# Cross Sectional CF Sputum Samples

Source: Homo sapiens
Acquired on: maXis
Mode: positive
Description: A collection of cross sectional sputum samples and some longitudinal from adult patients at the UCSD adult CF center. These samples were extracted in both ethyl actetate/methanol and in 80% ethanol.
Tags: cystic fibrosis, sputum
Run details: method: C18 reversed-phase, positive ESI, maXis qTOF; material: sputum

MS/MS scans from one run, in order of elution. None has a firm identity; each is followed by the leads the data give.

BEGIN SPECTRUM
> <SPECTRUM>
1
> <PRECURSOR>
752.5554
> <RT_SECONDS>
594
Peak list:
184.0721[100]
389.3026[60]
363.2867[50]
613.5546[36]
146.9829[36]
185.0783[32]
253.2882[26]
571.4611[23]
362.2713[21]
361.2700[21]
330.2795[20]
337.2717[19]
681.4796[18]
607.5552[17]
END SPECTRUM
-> Tentative composition C43H79NO7P+.
Peak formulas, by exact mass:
- 253.2882 = C18H37+
- 330.2795 = C22H36NO+
- 337.2717 = C21H37O3+
- 362.2713 = C22H36NO3+
- 363.2867 = C23H39O3+
- 389.3026 = C25H41O3+
- 613.5546 = C41H73O3+ loss of C2H6NO4P

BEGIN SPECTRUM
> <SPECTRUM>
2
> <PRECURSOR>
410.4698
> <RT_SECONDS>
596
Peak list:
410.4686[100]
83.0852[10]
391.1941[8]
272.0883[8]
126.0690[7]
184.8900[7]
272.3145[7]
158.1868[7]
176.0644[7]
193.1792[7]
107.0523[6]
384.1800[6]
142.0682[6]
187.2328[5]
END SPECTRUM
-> Tentative composition C28H60N+. This scan alone may not settle the call.

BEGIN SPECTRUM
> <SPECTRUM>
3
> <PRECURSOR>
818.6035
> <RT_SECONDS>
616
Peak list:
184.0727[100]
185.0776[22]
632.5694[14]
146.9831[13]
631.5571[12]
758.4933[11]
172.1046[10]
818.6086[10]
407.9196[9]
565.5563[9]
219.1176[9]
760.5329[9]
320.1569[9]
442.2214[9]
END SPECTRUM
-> Probably PC O-40:7, C48H84NO7P, as [M+H]+. (p = 0.74).
Peak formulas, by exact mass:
- 146.9831 = C4H4O4P+
- 219.1176 = C17H15+
- 565.5563 = C37H73O3+
- 632.5694 = C37H79NO4P+ loss of C11H6O3
- 818.6086 = C48H85NO7P+ precursor

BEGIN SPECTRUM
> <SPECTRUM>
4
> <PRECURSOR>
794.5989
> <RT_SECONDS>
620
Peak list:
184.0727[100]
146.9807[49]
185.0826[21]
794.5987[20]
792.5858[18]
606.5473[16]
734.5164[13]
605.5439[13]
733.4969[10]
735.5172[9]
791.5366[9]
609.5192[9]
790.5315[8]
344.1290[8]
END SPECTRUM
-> Tentative composition C46H85NO7P+. This scan alone may not settle the call. (p = 0.51).
Peak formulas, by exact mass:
- 185.0826 = C12H11NO+•
- 606.5473 = C38H72NO4+ loss of C8H13O3P
- 609.5192 = C34H74O6P+ loss of C12H11NO
- 794.5987 = C46H85NO7P+ precursor

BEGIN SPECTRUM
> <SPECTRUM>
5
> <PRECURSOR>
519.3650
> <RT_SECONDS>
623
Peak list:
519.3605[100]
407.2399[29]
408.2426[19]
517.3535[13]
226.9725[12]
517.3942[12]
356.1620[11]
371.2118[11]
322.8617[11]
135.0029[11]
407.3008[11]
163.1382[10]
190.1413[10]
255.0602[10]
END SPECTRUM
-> No confident match or formula.

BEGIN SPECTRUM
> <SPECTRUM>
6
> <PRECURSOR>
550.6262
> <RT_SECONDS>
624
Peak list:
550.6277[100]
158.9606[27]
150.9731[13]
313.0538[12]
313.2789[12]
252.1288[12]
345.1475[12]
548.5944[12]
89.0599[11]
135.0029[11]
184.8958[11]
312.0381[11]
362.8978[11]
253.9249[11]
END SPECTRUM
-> Tentative composition C38H80N+. This scan alone may not settle the call. Much of the strong signal is not assigned to this ion.

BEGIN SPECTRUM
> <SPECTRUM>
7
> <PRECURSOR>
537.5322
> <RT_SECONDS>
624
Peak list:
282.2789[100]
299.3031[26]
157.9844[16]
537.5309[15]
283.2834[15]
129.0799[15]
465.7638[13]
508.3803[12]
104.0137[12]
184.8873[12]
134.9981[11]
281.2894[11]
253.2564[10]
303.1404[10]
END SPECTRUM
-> Tentative composition C34H69N2O2+.

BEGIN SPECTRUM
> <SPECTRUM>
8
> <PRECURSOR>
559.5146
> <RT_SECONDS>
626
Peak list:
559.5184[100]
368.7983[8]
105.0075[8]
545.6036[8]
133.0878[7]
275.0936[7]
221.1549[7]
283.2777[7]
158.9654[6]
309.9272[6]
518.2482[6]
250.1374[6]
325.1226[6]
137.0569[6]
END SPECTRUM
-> Tentative composition C34H68N2NaO2+. Another ion of the same compound would help confirm this.

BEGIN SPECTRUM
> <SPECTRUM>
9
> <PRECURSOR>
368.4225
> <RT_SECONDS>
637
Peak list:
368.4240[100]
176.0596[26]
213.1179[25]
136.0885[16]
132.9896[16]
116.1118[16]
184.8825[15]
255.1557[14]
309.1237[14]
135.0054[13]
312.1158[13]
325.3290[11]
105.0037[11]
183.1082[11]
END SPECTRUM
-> Tentative composition C25H54N+. This scan alone may not settle the call. Much of the strong signal is not assigned to this ion.

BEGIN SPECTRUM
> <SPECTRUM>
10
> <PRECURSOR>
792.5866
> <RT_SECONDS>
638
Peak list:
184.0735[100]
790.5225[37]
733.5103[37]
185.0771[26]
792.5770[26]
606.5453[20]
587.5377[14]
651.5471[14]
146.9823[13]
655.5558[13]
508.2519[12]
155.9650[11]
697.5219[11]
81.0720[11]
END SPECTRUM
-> A weak lead: PC O-38:6, C46H82NO7P, [M+H]+. This scan alone may not settle the call. (p = 0.66).
Peak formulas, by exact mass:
- 587.5377 = C39H71O3+
- 606.5453 = C38H72NO4+ loss of C8H11O3P
- 651.5471 = C40H76O4P+ loss of C6H7NO3
- 697.5219 = C43H72NO4P+•

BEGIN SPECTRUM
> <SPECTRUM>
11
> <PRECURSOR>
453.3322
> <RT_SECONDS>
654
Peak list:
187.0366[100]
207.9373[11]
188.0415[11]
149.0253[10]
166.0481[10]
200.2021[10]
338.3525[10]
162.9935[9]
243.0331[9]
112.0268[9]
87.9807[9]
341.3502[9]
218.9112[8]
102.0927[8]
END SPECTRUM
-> Tentative composition C30H45O3+. This scan alone may not settle the call. Much of the strong signal is not assigned to this ion.

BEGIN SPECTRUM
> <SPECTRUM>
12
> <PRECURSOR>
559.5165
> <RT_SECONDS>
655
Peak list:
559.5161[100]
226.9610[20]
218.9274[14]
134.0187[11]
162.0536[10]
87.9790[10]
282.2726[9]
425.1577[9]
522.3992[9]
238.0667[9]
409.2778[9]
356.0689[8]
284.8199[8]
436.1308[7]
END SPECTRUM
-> Tentative composition C34H68N2NaO2+. Another ion of the same compound would help confirm this.

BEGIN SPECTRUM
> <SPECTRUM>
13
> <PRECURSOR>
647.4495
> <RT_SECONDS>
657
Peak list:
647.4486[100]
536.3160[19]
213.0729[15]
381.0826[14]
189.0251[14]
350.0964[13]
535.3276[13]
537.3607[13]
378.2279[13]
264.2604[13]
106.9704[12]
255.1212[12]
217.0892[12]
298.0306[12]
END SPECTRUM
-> Tentative composition C36H64NaO8+. Another ion of the same compound would help confirm this.

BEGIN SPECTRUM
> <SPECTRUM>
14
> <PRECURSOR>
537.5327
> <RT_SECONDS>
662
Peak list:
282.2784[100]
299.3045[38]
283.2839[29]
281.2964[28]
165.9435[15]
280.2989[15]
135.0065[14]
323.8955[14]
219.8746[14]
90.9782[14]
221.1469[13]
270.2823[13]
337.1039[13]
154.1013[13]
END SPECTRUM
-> Tentative composition C34H69N2O2+. Much of the strong signal is not assigned to this ion.

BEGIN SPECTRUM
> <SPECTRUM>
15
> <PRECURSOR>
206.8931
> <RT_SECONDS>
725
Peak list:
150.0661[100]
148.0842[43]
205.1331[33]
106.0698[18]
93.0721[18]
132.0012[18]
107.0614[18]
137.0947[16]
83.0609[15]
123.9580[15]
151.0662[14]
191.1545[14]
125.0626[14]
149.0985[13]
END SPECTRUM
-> No annotation.
